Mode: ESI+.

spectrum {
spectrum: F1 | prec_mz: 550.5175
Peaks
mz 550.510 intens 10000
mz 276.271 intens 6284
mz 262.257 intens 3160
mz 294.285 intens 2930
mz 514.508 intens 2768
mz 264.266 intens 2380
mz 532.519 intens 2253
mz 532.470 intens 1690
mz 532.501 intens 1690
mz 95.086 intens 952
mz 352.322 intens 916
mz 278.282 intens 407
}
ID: Fragments: 352.322 C22H42NO2+, 276.271 C19H34N+, 95.086 C7H11+. C35H68NO3+; most likely C35H67NO3 as [M+H]+. No structure assigned. Retention time: 670 s.

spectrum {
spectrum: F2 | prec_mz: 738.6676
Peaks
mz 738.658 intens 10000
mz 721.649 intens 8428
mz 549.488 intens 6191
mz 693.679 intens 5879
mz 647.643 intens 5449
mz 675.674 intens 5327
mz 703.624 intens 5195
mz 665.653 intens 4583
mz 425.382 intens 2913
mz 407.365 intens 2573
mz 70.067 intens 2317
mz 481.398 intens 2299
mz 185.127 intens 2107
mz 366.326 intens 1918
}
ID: No confident match or formula. Retention time: 671 s.

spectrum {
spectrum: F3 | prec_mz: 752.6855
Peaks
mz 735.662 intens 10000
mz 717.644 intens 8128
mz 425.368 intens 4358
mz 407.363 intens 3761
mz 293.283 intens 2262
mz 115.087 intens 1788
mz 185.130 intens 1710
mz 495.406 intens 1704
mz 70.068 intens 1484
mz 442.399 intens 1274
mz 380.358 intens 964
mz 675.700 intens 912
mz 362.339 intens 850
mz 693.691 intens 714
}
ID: Neutral losses: NH3 to 735.662. Peaks explained: 735.662 C45H87N2O5+, 407.363 C25H47N2O2+. Tentative composition C45H90N3O5+. Estimated probability 0.54. Retention time: 672 s.
Ranked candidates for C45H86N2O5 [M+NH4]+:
  21% CCCCCCCCC=CCCCCCCCCCC(=O)OC(CCCCCCCCCCC)CCCCCCCC(=O)NC(CCCN)C(=O)O
  4% CCCCCCCCC=CCCCCCCCCCC(=O)OC(CCCCCCCCCCCCCCCCC)CC(=O)NC(CCCN)C(=O)O (in silico)
  75% none of these

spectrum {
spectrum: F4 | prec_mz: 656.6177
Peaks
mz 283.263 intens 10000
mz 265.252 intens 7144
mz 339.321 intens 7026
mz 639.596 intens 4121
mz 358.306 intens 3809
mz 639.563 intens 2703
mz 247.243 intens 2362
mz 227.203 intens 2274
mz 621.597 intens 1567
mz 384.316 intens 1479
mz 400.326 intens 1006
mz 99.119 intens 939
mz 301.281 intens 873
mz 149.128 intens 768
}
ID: Neutral losses: NH3 to 639.596. C40H82NO5+; most likely C40H78O5 as [M+NH4]+. No structure assigned. A better scan would help confirm this. Estimated probability 0.80. Retention time: 672 s.

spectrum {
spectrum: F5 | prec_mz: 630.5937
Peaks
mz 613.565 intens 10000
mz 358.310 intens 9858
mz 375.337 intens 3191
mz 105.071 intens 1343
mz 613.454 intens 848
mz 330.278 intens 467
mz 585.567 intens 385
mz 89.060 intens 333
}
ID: Main product ions: 613.565 C40H73N2O2+, 358.310 C24H40NO+. Tentative composition C40H76N3O2+. Estimated probability 0.81. Retention time: 675 s.

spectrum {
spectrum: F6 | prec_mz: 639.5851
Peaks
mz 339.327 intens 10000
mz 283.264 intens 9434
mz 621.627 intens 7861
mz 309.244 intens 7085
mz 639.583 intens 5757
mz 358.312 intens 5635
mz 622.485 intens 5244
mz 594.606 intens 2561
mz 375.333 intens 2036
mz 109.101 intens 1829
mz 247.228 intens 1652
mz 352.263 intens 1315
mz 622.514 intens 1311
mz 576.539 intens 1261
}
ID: Unassigned. Retention time: 675 s.

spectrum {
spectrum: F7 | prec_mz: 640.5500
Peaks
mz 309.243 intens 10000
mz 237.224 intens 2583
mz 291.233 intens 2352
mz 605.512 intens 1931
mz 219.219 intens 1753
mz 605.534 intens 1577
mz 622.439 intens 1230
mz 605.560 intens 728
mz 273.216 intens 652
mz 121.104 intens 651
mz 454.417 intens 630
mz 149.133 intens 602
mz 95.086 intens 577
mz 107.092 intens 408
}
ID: Neutral losses: H2O + NH3 to 605.512. Peaks explained: 309.243 C19H33O3+, 291.233 C19H31O2+, 237.224 C16H29O+. C38H74NO6+; most likely C38H70O6 as [M+NH4]+. No structure assigned. Estimated probability 0.87. Retention time: 675 s.

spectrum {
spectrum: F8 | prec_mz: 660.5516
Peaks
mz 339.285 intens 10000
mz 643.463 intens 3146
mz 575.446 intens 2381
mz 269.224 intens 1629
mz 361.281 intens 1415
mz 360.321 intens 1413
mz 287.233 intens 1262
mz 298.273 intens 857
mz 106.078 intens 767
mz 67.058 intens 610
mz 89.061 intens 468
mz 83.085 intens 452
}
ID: Fragments: 298.273 C18H36NO2+, 83.085 C6H11+. Tentative composition C41H74NO5+. Retention time: 676 s.

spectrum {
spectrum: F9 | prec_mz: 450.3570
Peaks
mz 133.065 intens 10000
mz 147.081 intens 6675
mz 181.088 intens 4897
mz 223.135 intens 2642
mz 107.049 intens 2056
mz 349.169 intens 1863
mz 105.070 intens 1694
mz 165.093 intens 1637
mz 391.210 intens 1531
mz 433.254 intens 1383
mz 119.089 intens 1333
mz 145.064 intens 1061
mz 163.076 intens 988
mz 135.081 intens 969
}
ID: Fragment formulas: 223.135 C13H19O3+, 181.088 C10H13O3+, 147.081 C10H11O+, 133.065 C9H9O+. Tentative composition C27H48NO4+. Estimated probability 0.53. Retention time: 677 s.

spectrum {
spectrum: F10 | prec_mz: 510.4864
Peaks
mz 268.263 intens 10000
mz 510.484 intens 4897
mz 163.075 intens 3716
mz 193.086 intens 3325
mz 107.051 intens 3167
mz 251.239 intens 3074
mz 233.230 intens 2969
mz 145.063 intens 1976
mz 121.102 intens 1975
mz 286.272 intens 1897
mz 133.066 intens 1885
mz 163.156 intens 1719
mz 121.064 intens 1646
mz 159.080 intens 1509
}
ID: Tentative composition C32H64NO3+. A better scan would help confirm this. Estimated probability 0.88. Retention time: 677 s.

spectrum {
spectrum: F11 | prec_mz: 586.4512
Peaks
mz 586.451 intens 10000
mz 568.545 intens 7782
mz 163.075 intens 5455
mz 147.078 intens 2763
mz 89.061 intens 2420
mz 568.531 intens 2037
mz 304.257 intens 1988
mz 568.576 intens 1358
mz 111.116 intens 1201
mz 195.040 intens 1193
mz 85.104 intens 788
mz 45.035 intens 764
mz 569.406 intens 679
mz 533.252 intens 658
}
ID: Tentative composition C29H64NO10+. This spectrum alone may not be enough to confirm it. Retention time: 677 s.

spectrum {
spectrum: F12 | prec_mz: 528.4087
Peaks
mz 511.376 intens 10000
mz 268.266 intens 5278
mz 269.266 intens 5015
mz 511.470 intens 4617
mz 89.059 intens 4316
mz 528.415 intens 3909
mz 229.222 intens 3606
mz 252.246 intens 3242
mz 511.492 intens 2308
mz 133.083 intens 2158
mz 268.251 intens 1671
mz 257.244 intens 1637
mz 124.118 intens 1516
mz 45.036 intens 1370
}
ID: Peaks explained: 268.266 C17H34NO+, 89.059 C4H9O2+. Tentative composition C26H58NO9+. Retention time: 678 s.

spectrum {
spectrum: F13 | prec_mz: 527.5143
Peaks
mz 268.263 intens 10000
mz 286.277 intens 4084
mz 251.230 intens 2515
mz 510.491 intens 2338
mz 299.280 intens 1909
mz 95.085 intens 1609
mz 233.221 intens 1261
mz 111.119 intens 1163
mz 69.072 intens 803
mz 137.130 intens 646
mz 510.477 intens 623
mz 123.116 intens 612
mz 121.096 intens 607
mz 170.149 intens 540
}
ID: Neutral losses: NH3 to 510.491. Fragments: 510.491 C32H64NO3+, 268.263 C17H34NO+, 123.116 C9H15+, 121.096 C4H13N2O2+, 95.085 C7H11+. Tentative composition C32H67N2O3+. Estimated probability 0.79. Retention time: 678 s.

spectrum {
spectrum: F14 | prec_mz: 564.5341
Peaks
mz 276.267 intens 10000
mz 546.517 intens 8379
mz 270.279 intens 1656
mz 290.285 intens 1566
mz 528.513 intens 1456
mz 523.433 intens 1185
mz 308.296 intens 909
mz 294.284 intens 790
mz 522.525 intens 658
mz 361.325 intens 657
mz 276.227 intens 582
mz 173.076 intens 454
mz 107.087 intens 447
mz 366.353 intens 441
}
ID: Neutral losses: 2 H2O to 528.513. Tentative composition C36H70NO3+. A better scan would help confirm this. Retention time: 678 s.

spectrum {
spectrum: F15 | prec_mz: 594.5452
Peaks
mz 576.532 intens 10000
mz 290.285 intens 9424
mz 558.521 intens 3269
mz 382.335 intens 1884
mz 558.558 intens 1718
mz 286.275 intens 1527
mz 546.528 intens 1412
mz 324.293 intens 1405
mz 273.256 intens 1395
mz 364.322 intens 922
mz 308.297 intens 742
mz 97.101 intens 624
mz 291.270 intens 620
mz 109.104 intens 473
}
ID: Main product ions: 576.532 C37H70NO3+, 382.335 C23H44NO3+, 290.285 C20H36N+. Probably Cer 37:2;O3, C37H71NO4, as [M+H]+. Estimated probability 0.87. Retention time: 679 s.

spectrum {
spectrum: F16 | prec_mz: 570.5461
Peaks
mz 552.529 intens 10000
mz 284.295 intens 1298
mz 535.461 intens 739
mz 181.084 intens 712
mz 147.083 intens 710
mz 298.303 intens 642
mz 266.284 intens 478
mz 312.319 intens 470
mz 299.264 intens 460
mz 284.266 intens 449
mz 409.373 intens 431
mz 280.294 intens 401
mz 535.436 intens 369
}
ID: Tentative composition C35H72NO4+. This ion alone may not settle the call. Retention time: 679 s.

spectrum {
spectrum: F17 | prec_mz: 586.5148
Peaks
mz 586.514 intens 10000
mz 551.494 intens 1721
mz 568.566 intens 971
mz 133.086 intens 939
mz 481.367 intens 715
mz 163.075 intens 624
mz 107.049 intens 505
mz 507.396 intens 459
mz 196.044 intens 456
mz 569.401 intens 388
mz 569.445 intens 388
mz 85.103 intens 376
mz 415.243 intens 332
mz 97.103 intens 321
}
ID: Tentative composition C36H69NNaO3+. This ion alone may not settle the call. Retention time: 679 s.

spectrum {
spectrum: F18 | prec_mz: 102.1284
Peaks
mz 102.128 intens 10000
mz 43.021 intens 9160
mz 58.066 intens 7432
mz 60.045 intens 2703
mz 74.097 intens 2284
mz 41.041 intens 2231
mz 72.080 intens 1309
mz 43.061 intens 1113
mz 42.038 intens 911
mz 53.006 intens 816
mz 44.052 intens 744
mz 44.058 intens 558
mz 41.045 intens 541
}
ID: Neutral losses: C2H4 to 74.097. Fragment formulas: 74.097 C4H12N+, 72.080 C4H10N+, 58.066 C3H8N+. C6H16N+; most likely C6H15N as [M+H]+. No structure assigned. Retention time: 680 s.

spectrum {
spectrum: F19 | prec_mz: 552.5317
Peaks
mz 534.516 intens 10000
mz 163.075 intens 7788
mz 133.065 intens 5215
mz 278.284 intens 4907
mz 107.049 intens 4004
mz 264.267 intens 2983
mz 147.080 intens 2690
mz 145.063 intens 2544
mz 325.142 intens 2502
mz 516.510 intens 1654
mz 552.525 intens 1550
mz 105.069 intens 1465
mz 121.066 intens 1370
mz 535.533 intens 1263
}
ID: Neutral losses: 2 H2O to 516.510. Assigned ions: 278.284 C19H36N+, 264.267 C18H34N+, 133.065 C9H9O+, 107.049 C7H7O+. Composition C35H70NO3+; not identified further. Retention time: 682 s.

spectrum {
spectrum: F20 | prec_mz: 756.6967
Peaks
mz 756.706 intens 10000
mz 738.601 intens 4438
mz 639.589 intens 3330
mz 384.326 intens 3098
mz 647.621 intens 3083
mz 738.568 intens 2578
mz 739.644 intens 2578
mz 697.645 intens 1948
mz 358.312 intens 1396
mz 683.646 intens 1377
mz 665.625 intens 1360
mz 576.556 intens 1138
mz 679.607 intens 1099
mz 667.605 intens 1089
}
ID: Unknown. Retention time: 682 s.

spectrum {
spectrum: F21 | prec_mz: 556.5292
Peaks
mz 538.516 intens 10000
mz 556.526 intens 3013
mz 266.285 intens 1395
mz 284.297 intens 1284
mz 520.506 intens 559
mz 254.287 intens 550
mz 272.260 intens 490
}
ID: Main product ions: 520.506 C34H66NO2+, 284.297 C18H38NO+, 266.285 C18H36N+. Composition C34H70NO4+; not identified further. Retention time: 682 s.

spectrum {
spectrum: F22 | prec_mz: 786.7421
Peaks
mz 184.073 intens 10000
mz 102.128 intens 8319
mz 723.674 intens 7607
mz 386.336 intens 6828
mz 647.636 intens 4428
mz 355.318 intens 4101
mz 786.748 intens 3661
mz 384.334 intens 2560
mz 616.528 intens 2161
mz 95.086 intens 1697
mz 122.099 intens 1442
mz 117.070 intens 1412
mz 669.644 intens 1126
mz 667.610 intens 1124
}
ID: Fragments with one fitting formula: 117.070 C9H9+, 102.128 C6H16N+, 95.086 C7H11+. Retention time: 685 s.

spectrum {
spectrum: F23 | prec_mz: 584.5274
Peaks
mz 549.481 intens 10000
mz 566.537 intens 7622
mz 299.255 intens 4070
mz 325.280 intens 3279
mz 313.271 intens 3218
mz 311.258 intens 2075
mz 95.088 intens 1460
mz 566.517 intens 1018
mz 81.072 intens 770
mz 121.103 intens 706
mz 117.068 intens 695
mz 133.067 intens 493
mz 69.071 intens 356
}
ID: Neutral losses: H2O to 566.517. Composition C35H70NO5+; not identified further. A better scan would help confirm this. Retention time: 685 s.

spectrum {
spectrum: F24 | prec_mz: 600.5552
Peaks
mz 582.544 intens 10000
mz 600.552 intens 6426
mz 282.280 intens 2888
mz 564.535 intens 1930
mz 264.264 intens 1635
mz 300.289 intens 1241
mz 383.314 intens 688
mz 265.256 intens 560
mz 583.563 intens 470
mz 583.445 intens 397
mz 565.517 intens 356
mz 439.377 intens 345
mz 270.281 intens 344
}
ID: Neutral losses: H2O to 582.544, 2 H2O to 564.535. Tentative formulas, best first: C36H74NO5+ 0.96. The first would be C36H73NO5 as [M+H]+. Assuming C36H74NO5+: main product ions: 582.544 C36H72NO4+, 564.535 C36H70NO3+, 282.280 C18H36NO+. Retention time: 686 s.

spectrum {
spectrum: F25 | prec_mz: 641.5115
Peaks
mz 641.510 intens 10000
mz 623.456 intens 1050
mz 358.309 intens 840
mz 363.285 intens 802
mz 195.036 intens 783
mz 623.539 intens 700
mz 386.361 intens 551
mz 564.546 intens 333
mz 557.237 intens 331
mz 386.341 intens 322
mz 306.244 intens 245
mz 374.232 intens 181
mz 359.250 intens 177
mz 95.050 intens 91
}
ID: Composition C39H70NaO5+; not identified further. This ion alone may not settle the call. Retention time: 687 s.

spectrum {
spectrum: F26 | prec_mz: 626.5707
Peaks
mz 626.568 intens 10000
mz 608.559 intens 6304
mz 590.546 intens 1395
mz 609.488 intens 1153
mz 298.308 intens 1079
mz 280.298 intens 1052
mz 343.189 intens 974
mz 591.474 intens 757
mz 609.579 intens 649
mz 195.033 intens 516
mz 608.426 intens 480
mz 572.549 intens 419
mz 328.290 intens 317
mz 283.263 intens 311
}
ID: Neutral losses: H2O to 608.559. Fragments: 608.559 C38H74NO4+, 283.263 C18H35O2+. Probably Cer 38:1;O4, C38H75NO5, as [M+H]+. Retention time: 688 s.

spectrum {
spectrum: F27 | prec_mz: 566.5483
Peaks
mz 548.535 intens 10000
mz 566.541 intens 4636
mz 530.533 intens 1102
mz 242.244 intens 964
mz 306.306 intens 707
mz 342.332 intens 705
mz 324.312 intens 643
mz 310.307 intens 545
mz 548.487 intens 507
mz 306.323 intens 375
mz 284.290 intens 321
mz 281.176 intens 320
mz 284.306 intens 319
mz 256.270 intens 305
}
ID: Composition C36H72NO3+; not identified further. A better scan would help confirm this. Retention time: 689 s.

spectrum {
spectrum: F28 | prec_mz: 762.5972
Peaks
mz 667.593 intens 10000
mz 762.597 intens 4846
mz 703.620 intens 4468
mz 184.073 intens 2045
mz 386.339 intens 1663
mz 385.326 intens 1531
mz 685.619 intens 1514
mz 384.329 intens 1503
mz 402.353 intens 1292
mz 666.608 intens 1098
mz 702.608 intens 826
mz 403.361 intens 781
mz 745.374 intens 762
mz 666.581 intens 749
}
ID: Main product ions: 384.329 C26H42NO+, 184.073 C5H15NO4P+. C42H85NO8P+; most likely C42H84NO8P as [M+H]+. No structure assigned. Retention time: 690 s.

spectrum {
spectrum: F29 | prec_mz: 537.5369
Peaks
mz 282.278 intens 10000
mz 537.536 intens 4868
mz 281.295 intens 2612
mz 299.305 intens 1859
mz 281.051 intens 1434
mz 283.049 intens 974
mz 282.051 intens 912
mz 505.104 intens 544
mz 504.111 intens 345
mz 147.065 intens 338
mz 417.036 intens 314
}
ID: [M+H]+ of C34H68N2O2; a weak lead is N-[2-(hexadecanoylamino)ethyl]hexadecanamide, CCCCCCCCCCCCCCCC(=O)NCCNC(=O)CCCCCCCCCCCCCCC or something close to it. Class: Fatty Acyls. A better scan would help confirm this. Estimated probability 0.53. Retention time: 692 s.
Ranked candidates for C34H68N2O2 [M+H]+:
  53% N-[2-(hexadecanoylamino)ethyl]hexadecanamide, CCCCCCCCCCCCCCCC(=O)NCCNC(=O)CCCCCCCCCCCCCCC
  47% none of these

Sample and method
Source given for the study: unidentified soil organisms
Acquired on: TripleTOF 5600
Study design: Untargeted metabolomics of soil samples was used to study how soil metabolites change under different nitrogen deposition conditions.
Material: soil
Method: positive mode, TripleTOF 5600
Data set: Nitrogen deposition soil samples
Accession: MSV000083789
